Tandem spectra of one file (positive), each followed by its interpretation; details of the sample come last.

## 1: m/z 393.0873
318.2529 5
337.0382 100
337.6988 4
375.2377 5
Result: Candidate ion formulas, none certain: C16H17N4O6S+ (score 0.32, explains 49%). Retention time: 175 s.

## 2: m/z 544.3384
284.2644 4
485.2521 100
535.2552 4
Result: The ion is C26H52NNaO7P+. A better scan would help confirm this. Retention time: 447 s.

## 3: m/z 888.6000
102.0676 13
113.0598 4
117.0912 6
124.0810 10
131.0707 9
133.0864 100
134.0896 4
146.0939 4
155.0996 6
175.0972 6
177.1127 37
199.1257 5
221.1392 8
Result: Fragments with one fitting formula: 133.0864 C6H13O3+, 131.0707 C6H11O3+, 117.0912 C6H13O2+. Retention time: 365 s.

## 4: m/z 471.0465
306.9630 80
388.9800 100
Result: Reads as inorganic or metal-containing ion. Retention time: 167 s.

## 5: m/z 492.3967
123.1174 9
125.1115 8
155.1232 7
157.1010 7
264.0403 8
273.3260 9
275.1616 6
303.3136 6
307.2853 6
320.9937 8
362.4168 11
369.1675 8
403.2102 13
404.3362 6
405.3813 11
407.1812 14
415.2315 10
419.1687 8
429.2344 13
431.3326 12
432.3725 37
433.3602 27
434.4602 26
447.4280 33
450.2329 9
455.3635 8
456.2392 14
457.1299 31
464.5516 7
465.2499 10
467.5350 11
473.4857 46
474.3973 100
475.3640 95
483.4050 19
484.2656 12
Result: Fragments with one fitting formula: 157.1010 C12H13+, 123.1174 C9H15+. Retention time: 498 s.

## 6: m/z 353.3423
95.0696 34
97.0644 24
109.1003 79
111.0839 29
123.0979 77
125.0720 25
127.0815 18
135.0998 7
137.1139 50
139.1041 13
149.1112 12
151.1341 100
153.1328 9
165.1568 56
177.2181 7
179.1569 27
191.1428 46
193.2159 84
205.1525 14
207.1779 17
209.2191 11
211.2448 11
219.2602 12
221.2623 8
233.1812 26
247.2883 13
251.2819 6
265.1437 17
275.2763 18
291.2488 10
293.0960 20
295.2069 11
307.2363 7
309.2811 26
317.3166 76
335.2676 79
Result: The ion is C23H45O2+. A better scan would help confirm this. Much of the strong signal is not assigned to this ion. Retention time: 516 s.

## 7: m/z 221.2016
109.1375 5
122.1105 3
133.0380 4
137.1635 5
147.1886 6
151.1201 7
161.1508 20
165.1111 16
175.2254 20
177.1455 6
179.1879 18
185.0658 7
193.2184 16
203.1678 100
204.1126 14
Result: Tentative composition C14H25N2+. Retention time: 540 s.

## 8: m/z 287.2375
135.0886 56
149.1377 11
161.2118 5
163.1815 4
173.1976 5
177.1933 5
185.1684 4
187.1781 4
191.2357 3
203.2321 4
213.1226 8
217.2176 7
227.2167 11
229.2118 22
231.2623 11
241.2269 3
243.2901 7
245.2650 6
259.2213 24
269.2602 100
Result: The ion is C20H31O+. A better scan would help confirm this. Retention time: 539 s.

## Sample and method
Organism: Homo sapiens
MS platform: LTQ Velos ETD
Sample metadata: method: LC-MS/MS lipidomics, positive mode; clinical group: reference population, no known metabolic disease; material: cerebrospinal fluid
Dataset: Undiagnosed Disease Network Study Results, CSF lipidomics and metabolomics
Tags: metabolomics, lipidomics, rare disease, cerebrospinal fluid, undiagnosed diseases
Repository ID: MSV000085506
